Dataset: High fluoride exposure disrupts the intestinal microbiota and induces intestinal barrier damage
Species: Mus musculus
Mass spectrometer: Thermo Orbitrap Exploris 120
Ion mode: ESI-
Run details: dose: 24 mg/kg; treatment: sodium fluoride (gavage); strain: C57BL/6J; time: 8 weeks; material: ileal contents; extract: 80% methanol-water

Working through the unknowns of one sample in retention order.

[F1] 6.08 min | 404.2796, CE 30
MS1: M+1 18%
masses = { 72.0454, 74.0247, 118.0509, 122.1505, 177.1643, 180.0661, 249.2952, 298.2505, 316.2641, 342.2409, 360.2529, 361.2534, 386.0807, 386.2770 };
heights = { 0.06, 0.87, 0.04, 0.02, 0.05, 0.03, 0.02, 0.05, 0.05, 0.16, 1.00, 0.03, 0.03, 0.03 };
annotation = ["C3H6NO-", "C2H4NO2-", "C4H8NO3-", "", "C13H21-", "", "", "", "C21H34NO- (loss of C3H4O3)", "", "C22H34NO3- (loss of C2H4O)", "", "", ""]
Result: Likely the lipid FA 20:4 amide of threonine (C24H39NO4, [M-H]-). Estimated probability 0.72.

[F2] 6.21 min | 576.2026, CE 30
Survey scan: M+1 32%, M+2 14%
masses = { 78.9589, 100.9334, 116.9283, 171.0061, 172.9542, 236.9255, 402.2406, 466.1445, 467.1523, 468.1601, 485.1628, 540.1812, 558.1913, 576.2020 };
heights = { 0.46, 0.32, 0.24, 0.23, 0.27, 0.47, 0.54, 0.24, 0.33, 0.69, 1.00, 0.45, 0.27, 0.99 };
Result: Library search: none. Tentative formulas, best first: C25H39NO10PS-, score 0.10. Neutral losses: H2O to 558.1913, 2 H2O to 540.1812.

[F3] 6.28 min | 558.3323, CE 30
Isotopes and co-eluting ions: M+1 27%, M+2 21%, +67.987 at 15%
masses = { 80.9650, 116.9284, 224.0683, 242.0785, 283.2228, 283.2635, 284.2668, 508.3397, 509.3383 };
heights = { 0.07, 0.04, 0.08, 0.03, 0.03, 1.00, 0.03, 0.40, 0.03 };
annotation = ["", "", "", "", "", "C18H35O2-", "", "", ""]
Result: Likely the lipid LPC 18:0 (C26H54NO7P, [M+Cl]-). Estimated probability 0.85.

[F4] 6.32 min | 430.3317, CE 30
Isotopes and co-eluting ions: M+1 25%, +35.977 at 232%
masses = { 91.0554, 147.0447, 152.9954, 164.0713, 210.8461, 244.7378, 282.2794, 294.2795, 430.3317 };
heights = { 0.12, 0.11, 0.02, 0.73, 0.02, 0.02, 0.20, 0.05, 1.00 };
annotation = ["C7H7-", "C9H7O2-", "", "C9H10NO2-", "", "", "C18H36NO-", "C19H36NO-", "C27H44NO3- precursor"]
Result: [M-H]- of C27H45NO3; probably N-Stearoyl phenylalanine, CCCCCCCCCCCCCCCCCC(=O)NC(Cc1ccccc1)C(=O)O or a near isomer. Likely class: Carboxylic acids and derivatives. Estimated probability 0.79.
Chance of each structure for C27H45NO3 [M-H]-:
- 0.79 N-Stearoyl phenylalanine, CCCCCCCCCCCCCCCCCC(=O)NC(Cc1ccccc1)C(=O)O
- 0.21 something else

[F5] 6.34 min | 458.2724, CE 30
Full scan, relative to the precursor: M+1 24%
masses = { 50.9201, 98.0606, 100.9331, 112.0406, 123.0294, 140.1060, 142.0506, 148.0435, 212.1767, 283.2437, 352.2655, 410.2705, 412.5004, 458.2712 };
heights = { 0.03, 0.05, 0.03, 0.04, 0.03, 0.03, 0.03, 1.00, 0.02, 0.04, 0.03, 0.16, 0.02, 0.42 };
annotation = ["", "C5H8NO-", "", "", "", "", "", "C5H10NO2S-", "", "", "", "", "", "C27H40NO3S- precursor"]
Result: Likely formula C27H41NO3S ([M-H]-, ion C27H40NO3S-). Likely class: Carboxylic acids and derivatives. Estimated probability 0.83.

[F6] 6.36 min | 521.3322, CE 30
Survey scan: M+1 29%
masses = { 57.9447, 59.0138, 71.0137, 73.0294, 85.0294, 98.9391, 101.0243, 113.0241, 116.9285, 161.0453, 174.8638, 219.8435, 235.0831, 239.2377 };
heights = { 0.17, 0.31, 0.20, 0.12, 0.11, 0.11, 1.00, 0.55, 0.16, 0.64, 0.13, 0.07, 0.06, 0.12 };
annotation = ["", "C2H3O2-", "C3H3O2-", "C3H5O2-", "C4H5O2-", "", "C4H5O3-", "C5H5O3-", "", "C6H9O5-", "", "", "", "C16H31O-"]
Result: Ion formula probably C26H49O10-. Estimated probability 0.67.

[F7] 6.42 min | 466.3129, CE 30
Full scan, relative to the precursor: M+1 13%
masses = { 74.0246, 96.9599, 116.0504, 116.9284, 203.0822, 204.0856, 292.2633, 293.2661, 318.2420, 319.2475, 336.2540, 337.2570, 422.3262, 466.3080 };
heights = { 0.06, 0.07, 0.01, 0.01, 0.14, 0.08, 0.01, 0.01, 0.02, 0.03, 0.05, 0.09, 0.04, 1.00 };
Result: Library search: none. Formula: undetermined.

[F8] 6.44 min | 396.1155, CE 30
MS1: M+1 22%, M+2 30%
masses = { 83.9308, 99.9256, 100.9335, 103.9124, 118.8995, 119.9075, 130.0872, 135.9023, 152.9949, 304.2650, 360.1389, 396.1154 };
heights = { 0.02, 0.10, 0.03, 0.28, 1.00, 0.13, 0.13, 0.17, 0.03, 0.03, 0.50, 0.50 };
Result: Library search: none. Formula: undetermined. Neutral losses: HCl to 360.1389.

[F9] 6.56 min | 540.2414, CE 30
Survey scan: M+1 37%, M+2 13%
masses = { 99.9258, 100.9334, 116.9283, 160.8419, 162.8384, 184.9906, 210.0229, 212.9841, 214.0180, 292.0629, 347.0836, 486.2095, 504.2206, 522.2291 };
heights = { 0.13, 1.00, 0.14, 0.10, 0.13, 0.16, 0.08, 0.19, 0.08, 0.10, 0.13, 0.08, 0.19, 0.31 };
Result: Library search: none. Formula: undetermined. Neutral losses: 2 H2O to 504.2206.

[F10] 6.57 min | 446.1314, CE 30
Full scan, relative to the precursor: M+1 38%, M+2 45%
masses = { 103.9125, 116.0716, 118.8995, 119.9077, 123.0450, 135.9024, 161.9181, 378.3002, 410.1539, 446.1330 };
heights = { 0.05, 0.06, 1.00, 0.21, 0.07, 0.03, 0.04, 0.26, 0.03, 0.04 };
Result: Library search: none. Formula: undetermined.

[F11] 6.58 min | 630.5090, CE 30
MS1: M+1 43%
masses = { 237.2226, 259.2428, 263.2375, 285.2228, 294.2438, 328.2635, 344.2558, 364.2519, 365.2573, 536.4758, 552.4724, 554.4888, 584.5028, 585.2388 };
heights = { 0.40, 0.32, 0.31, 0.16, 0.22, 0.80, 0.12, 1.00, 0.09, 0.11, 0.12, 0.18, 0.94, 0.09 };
annotation = ["C16H29O-", "C19H31-", "C18H31O-", "", "C18H32NO2-", "C22H34NO-", "", "", "", "", "", "", "C38H66NO3- (loss of CH2O2)", ""]
Result: Ion formula C39H68NO5-; adduct and structure open. Likely class: Sphingolipids. Estimated probability 1.00.

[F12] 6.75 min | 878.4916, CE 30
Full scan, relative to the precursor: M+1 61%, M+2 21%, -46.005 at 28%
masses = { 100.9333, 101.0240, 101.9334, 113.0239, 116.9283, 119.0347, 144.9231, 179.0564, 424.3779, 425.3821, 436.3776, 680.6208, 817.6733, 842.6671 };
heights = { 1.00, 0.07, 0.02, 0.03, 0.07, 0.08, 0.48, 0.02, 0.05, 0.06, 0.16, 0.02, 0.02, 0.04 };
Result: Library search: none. Formula: undetermined.

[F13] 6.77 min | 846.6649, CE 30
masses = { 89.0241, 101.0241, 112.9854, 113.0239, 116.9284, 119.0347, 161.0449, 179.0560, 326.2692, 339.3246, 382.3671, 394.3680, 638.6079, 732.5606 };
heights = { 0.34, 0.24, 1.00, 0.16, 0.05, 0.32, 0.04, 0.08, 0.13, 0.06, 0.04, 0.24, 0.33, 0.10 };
annotation = ["C3H5O3-", "C4H5O3-", "", "C5H5O3-", "", "C4H7O4-", "C6H9O5-", "C6H11O6-", "C19H36NO3-", "", "C24H48NO2-", "C25H48NO2-", "C40H80NO4-", "C40H78NO10-"]
Result: Ion formula C47H92NO11-; adduct and structure open. Likely class: Fatty Acyls. Estimated probability 0.97. The spectrum may be mixed.

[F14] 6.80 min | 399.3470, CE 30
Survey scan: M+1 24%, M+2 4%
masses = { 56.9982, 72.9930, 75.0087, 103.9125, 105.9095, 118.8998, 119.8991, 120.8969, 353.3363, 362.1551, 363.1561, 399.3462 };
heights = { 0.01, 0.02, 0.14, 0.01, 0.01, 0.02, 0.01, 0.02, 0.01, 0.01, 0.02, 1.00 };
annotation = ["C2HO2-", "C2HO3-", "C2H3O3-", "", "", "", "", "", "", "", "", "C24H47O4- precursor"]
Result: [M-H]- of C24H48O4; probably 2,3-dihydroxytetracosanoic acid, CCCCCCCCCCCCCCCCCCCCCC(O)C(O)C(=O)O or a near isomer. Likely class: Fatty Acyls. Estimated probability 0.74.
Chance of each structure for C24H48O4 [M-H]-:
- 0.74 2,3-dihydroxytetracosanoic acid, CCCCCCCCCCCCCCCCCCCCCC(O)C(O)C(=O)O
- 0.26 something else

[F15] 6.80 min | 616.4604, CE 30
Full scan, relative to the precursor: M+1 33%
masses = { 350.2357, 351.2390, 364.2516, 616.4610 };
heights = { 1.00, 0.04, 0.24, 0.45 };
annotation = ["C17H36NO4S-", "", "C18H38NO4S-", "C34H66NO6S- precursor"]
Result: Likely formula C34H67NO6S ([M-H]-, ion C34H66NO6S-). Likely class: Fatty Acyls. A better scan would help confirm this. Estimated probability 0.86.

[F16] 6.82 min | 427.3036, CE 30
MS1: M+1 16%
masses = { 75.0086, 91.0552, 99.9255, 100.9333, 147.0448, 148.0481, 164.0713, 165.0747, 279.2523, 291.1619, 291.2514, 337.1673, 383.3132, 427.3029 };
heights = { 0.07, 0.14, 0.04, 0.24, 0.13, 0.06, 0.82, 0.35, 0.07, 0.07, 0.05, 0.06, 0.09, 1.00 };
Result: Tentatively the lipid FA 18:2 amide of phenylalanine (C27H41NO3, [M-H]-). The selected precursor is its M+1 isotope peak. Estimated probability 0.55.

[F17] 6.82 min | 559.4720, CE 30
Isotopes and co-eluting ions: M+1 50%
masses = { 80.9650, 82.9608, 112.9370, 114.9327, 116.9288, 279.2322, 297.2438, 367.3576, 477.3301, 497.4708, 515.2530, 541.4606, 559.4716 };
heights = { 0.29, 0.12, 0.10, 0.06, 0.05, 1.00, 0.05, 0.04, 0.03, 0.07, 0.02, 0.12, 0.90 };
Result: Possibly a dimer of the ion at 279.2322. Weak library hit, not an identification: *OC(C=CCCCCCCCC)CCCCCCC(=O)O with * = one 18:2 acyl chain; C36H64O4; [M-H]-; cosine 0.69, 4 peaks. Tentative formulas, best first: C36H63O4-, score 0.91. The first would be C36H64O4 as [M-H]-. Assuming C36H63O4-: assigned ions: 541.4606 C36H61O3-, 497.4708 C35H61O-, 297.2438 C18H33O3-, 279.2322 C18H31O2-. Neutral losses: H2O to 541.4606.

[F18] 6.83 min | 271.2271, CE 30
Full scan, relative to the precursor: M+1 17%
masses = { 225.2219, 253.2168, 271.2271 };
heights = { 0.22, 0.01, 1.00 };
annotation = ["C15H29O- (loss of CH2O2)", "", "C16H31O3- precursor"]
Result: Ion formula C16H31O3-; adduct and structure open. Likely class: Fatty Acyls. Estimated probability 1.00.

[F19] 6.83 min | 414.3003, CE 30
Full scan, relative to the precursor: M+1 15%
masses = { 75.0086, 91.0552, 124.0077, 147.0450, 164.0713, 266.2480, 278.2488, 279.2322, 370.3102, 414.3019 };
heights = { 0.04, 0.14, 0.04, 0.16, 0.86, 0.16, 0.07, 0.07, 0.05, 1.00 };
annotation = ["C2H3O3-", "C7H7-", "", "C9H7O2-", "C9H10NO2-", "C17H32NO-", "C18H32NO-", "C18H31O2-", "C25H40NO- (loss of CO2)", "C26H40NO3- precursor"]
Result: Tentatively the lipid FA 17:1 amide of phenylalanine (C26H41NO3, [M-H]-). Estimated probability 0.66.

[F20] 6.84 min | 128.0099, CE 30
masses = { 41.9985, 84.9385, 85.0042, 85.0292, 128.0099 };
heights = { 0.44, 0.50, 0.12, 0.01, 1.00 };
annotation = ["CNO- (loss of C2H2N2O2)", "", "C2HN2O2- (loss of HNCO)", "", "C3H2N3O3- precursor"]
Result: Ion formula C3H2N3O3-; adduct and structure open. Estimated probability 1.00.

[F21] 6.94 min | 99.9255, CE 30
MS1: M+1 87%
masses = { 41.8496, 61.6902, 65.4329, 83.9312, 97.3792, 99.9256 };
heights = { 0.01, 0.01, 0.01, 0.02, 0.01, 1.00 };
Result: Likely inorganic or metal-containing ion. A better scan would help confirm this. Estimated probability 0.66.

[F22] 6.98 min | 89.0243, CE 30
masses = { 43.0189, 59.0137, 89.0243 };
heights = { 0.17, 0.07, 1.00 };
annotation = ["C2H3O- (loss of CH2O2)", "C2H3O2- (loss of CH2O)", "C3H5O3- precursor"]
Result: Ion formula C3H5O3-; adduct and structure open. May be an in-source fragment. Estimated probability 1.00.

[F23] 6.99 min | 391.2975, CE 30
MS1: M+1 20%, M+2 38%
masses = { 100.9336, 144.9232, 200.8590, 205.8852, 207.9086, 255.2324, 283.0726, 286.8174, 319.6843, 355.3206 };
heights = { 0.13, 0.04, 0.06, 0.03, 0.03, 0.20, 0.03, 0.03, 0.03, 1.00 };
annotation = ["", "", "", "", "", "C16H31O2-", "", "", "", "C22H43O3- (loss of HCl)"]
Result: Likely formula C22H44O3 ([M+Cl]-, ion C22H44ClO3-). Another ion of the same compound would help confirm this. Estimated probability 0.82.

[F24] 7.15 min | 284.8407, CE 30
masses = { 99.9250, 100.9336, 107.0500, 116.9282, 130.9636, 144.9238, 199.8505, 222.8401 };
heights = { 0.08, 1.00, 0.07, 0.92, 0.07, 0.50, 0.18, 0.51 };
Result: Likely inorganic or metal-containing ion. Estimated probability 0.80.

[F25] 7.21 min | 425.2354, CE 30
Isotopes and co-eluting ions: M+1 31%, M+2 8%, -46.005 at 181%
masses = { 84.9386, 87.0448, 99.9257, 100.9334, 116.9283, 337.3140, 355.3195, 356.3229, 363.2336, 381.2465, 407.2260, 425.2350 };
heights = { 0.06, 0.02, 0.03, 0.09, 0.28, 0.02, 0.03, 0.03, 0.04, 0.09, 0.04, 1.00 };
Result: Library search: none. Formula: undetermined. Neutral losses: H2O to 407.2260, CO2 to 381.2465.

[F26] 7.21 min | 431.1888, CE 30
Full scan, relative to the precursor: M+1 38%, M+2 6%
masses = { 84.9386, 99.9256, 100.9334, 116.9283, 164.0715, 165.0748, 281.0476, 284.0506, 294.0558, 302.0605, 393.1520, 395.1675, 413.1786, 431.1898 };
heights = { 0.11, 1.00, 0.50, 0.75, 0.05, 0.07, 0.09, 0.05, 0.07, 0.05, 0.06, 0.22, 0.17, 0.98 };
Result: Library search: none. Formula: undetermined. Neutral losses: H2O to 413.1786, 2 H2O to 395.1675.

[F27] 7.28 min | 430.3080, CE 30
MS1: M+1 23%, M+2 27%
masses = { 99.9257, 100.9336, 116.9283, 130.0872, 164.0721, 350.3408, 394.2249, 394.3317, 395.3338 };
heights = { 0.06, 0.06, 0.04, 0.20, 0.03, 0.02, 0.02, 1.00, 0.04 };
annotation = ["", "", "", "C6H12NO2-", "", "", "", "C24H44NO3- (loss of HCl)", ""]
Result: Likely formula C24H45NO3 ([M+Cl]-, ion C24H45ClNO3-). Another ion of the same compound would help confirm this. Estimated probability 0.78.

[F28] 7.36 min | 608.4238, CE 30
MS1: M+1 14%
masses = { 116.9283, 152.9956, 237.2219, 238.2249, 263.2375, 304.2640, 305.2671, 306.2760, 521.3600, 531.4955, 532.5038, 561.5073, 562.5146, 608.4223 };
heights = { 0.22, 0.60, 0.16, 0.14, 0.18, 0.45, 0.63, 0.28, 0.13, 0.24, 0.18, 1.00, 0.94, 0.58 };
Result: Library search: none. Formula: undetermined.

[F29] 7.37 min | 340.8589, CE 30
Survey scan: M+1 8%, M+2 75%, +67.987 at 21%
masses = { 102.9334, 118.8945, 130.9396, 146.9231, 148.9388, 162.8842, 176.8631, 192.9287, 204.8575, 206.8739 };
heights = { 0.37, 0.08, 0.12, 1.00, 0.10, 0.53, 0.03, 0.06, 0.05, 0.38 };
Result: Likely inorganic or metal-containing ion. Estimated probability 0.80.
